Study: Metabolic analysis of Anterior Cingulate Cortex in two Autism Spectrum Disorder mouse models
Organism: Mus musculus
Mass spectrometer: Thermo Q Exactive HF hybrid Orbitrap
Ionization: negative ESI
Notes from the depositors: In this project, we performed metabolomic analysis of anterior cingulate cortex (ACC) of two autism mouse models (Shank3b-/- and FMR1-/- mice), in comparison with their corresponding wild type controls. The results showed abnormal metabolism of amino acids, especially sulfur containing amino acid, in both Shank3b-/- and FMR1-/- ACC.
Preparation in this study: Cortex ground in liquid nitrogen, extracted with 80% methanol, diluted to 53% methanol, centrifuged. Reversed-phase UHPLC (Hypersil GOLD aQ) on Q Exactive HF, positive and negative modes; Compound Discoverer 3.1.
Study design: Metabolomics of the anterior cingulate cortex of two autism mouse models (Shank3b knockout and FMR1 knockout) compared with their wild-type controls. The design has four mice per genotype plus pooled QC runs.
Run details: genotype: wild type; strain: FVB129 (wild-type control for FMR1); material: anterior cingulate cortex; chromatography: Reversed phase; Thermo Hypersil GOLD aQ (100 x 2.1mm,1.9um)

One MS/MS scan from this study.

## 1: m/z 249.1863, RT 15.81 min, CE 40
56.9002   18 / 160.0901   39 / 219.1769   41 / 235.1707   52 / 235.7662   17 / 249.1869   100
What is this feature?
C16H25O2-; most likely C16H26O2 as [M-H]-. No structure assigned. Likely class: Benzene and substituted derivatives. Estimated probability 0.77.
Chance of each structure for C16H26O2 [M-H]-: 2,6-ditert-butyl-4-(methoxymethyl)phenol, COCc1cc(C(C)(C)C)c(O)c(C(C)(C)C)c1 (38%) | 2,6-di(butan-2-yl)-4-(methoxymethyl)phenol, CCC(C)c1cc(COC)cc(C(C)CC)c1O (4%) | Cc1cc(C(C)(C)CC(C)(C)C)cc(CO)c1O (4%) | none of these (54%)
Annotated peaks: m/z 160.0901 C11H12O-• | m/z 219.1769 C15H23O- | m/z 235.1707 C15H23O2- | m/z 249.1869 precursor
